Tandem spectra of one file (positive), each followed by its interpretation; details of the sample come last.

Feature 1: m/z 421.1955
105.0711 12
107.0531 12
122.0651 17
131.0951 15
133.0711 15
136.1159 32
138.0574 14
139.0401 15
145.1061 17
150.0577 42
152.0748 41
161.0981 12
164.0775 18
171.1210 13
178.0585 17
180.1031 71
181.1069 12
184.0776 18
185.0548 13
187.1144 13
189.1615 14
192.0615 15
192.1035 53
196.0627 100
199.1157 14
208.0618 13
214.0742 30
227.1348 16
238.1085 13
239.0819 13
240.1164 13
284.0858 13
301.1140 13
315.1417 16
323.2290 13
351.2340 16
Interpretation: Tentative composition C21H34KO6+. This ion alone may not settle the call. Much of the strong signal is not assigned to this ion. RT = 263 s

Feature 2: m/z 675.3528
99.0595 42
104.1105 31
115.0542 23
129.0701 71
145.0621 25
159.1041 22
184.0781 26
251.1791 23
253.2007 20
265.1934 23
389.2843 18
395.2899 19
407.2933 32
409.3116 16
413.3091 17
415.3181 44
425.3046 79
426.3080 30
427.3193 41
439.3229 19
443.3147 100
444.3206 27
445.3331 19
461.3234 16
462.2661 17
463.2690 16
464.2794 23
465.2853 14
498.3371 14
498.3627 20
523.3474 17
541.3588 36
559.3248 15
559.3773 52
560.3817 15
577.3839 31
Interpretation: Tentative composition C35H56KO10+. This ion alone may not settle the call. Confidence 0.67. RT = 265 s.
Annotated peaks: 115.0542: C9H7+; 129.0701: C10H9+; 389.2843: C23H42KO2+; 395.2899: C22H44KO3+; 415.3181: C27H43O3+; 445.3331: C28H45O4+; 461.3234: C28H45O5+; 465.2853: C26H41O7+; 523.3474: C26H51O10+; 559.3773: C32H56KO5+

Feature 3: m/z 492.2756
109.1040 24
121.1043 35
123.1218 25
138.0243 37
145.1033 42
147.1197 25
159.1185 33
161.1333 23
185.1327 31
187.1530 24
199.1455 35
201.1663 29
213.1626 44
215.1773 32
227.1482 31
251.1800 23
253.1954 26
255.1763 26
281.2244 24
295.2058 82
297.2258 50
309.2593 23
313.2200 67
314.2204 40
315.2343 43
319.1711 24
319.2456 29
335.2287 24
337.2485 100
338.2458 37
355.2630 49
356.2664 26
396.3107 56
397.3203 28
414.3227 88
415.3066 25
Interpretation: Tentative composition C25H43NNaO5S+. This ion alone may not settle the call. Confidence 0.58. RT = 267 s.
Annotated peaks: 145.1033: C8H17S+; 147.1197: C8H19S+; 159.1185: C9H19S+; 161.1333: C12H17+; 185.1327: C14H17+; 201.1663: C12H25S+; 297.2258: C18H33OS+; 313.2200: C18H33O2S+; 337.2485: C22H34NaO+

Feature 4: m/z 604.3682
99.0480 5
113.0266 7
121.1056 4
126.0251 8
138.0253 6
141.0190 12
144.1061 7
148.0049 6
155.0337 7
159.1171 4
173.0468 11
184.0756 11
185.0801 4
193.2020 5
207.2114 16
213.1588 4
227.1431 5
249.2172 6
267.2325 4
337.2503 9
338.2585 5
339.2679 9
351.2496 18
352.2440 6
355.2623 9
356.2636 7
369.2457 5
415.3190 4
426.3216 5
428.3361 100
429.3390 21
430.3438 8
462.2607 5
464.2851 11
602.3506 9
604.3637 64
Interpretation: Tentative composition C26H58N3O8S2+. This ion alone may not settle the call. Confidence 0.53. RT = 268 s.
Annotated peaks: 141.0190: C6H5O4+; 148.0049: C4H6NO3S+; 155.0337: C7H7O4+; 159.1171: C12H15+; 207.2114: C15H27+; 213.1588: C11H21N2O2+; 227.1431: C16H19O+; 249.2172: C12H29N2O3+; 267.2325: C17H31O2+; 337.2503: C16H37N2O3S+; 369.2457: C17H37O8+; 464.2851: C23H46NO4S2+; 604.3637: precursor

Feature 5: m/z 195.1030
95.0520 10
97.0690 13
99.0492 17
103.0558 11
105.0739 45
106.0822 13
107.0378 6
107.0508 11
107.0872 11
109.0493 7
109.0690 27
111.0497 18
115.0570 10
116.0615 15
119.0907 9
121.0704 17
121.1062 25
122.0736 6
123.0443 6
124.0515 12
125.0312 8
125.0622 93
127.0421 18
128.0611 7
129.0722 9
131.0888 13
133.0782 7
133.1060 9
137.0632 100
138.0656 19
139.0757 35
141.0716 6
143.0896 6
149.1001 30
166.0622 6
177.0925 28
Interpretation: Neutral losses: H2O to 177.0925, C5H8 to 127.0421. No formula scored well. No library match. RT = 268 s

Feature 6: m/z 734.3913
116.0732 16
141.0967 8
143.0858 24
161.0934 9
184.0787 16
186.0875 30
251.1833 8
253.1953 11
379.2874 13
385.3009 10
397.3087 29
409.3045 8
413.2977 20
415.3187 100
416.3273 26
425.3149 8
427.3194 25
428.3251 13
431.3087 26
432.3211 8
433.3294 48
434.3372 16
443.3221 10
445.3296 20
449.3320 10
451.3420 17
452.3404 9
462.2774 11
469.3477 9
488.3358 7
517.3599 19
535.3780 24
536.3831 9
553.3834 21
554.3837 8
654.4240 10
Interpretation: Neutral losses: HPO3 to 654.4240. Fragments with one fitting formula: 143.0858 C11H11+. No formula scored well. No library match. RT = 271 s

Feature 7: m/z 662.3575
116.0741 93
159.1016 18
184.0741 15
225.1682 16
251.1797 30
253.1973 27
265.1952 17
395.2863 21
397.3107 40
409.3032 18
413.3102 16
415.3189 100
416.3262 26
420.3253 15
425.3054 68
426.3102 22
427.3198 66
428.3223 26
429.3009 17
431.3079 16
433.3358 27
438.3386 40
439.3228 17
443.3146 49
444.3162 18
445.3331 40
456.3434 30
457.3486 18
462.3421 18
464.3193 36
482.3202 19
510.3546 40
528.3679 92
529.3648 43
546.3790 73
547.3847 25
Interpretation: C32H56NO11S+; most likely C32H55NO11S as [M+H]+. No structure assigned. This ion alone may not settle the call. Confidence 0.82. RT = 276 s.
Annotated peaks: 159.1016: C8H15O3+; 184.0741: C12H10NO+; 225.1682: C14H25S+; 251.1797: C19H23+; 253.1973: C16H29S+; 265.1952: C20H25+; 415.3189: C27H43O3+; 425.3054: C25H45O3S+; 433.3358: C24H49O4S+; 528.3679: C29H54NO5S+; 546.3790: C29H56NO6S+

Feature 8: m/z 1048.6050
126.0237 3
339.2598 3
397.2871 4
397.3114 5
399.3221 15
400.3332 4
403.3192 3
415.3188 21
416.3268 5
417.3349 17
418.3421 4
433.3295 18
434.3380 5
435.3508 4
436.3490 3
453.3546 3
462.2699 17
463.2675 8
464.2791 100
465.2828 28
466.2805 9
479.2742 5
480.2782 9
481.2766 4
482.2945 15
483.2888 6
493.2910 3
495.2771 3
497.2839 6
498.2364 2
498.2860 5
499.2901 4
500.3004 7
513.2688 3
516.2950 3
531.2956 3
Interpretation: [2M+NH4]+ of C26H45NO7S; probably Taurocholic acid, CC(CCC(=O)NCCS(=O)(=O)O)C1CCC2C3C(O)CC4CC(O)CCC4(C)C3CC(O)C12C or a near isomer. This ion alone may not settle the call. Confidence 0.80. RT = 278 s

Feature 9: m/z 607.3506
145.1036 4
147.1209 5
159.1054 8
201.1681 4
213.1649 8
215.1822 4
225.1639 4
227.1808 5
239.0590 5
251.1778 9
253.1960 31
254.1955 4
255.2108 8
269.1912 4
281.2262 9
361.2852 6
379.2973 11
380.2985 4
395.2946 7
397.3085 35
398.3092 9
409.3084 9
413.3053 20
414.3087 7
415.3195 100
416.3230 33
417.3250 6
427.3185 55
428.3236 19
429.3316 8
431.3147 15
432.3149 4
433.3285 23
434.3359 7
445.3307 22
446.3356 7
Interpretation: Tentative composition C33H51O10+. A better scan would help confirm this. Confidence 0.73. RT = 292 s.
Annotated peaks: 213.1649: C16H21+; 227.1808: C17H23+; 251.1778: C19H23+; 253.1960: C19H25+; 255.2108: C19H27+; 269.1912: C19H25O+; 281.2262: C21H29+; 361.2852: C27H37+; 379.2973: C27H39O+; 395.2946: C27H39O2+; 397.3085: C27H41O2+; 409.3084: C28H41O2+; 413.3053: C27H41O3+; 415.3195: C27H43O3+; 427.3185: C28H43O3+; 429.3316: C28H45O3+; 431.3147: C27H43O4+; 433.3285: C27H45O4+; 445.3307: C28H45O4+

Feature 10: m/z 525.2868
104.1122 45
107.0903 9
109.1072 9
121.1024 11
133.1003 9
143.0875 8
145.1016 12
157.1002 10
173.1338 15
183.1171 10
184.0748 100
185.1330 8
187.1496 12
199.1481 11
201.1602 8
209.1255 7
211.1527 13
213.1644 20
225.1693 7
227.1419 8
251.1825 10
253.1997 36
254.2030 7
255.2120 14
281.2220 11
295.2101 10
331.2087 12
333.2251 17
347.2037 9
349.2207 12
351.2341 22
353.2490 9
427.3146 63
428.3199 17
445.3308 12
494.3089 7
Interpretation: Neutral losses: SO3 to 445.3308. Fragments with one fitting formula: 145.1016 C11H13+, 121.1024 C9H13+. No formula scored well. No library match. RT = 292 s

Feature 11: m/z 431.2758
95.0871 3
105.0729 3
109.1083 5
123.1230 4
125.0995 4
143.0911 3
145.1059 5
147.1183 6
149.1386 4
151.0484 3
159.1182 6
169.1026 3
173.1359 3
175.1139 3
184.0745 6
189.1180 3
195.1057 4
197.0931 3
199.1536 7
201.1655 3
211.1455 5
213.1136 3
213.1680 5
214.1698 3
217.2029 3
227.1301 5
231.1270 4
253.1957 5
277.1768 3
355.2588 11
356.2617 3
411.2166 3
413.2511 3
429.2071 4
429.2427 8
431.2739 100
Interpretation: Fragments with one fitting formula: 149.1386 C5H17N4O+, 143.0911 C5H11N4O+. No formula scored well. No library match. RT = 299 s

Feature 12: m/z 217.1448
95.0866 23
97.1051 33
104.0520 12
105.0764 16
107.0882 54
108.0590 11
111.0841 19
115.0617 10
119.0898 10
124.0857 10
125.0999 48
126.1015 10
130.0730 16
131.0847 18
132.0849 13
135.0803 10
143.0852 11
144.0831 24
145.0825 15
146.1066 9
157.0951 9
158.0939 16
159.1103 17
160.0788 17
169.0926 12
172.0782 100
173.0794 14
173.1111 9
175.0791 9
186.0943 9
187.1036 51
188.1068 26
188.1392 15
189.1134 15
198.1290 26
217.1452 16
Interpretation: Ion formula C11H21O4+; adduct and structure open. A better scan would help confirm this. Much of the strong signal is not assigned to this ion. RT = 302 s

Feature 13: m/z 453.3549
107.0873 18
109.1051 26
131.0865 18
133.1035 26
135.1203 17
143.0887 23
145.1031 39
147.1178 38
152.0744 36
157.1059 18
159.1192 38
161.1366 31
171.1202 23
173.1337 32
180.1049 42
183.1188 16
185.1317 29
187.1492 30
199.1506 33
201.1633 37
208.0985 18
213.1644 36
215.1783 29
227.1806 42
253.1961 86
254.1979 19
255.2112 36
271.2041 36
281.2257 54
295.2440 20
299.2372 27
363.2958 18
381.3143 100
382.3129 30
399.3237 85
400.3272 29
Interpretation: Ion formula C27H49O5+; adduct and structure open. A better scan would help confirm this. Much of the strong signal is not assigned to this ion. RT = 304 s

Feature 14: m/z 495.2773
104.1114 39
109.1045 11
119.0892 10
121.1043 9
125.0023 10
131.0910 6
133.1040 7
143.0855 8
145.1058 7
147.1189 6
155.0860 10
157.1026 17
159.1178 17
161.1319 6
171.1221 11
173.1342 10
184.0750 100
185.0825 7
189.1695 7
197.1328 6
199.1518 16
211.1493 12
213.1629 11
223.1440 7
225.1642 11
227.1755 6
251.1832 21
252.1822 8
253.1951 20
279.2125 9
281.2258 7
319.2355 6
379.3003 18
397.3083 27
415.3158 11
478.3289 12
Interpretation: Fragments with one fitting formula: 155.0860 C12H11+, 143.0855 C11H11+. No formula scored well. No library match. RT = 306 s

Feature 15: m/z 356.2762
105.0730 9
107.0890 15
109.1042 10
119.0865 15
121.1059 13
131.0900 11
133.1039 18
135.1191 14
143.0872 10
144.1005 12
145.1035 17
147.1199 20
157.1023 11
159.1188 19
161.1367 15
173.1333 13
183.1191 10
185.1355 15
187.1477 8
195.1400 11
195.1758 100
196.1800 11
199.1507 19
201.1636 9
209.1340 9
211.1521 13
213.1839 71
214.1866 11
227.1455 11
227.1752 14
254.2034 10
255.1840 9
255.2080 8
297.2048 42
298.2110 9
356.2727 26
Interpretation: Probably CAR 13:1, C20H37NO4, as [M+H]+. A better scan would help confirm this. Confidence 0.71. RT = 307 s.
Annotated peaks: 119.0865: C9H11+; 144.1005: C7H14NO2+; 157.1023: C12H13+; 173.1333: C13H17+; 187.1477: C14H19+; 195.1758: C13H23O+; 213.1839: C13H25O2+; 255.2080: C19H27+; 297.2048: C17H29O4+ (C3H9N lost)

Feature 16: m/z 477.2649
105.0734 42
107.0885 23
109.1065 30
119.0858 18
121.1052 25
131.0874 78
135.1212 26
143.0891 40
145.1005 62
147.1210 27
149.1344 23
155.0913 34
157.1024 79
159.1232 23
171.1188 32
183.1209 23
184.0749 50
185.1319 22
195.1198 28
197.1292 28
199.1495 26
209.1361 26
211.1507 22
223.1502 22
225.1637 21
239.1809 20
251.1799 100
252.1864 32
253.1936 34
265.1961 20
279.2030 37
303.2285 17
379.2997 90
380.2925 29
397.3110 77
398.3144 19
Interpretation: Neutral losses: SO3 to 397.3110. Fragments with one fitting formula: 119.0858 C9H11+. No formula scored well. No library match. RT = 307 s

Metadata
Source given for the study: animalia
MS platform: maXis
Preparation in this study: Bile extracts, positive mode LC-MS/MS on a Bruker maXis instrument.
Method: positive mode LC-MS/MS, maXis
Material: bile
Dataset: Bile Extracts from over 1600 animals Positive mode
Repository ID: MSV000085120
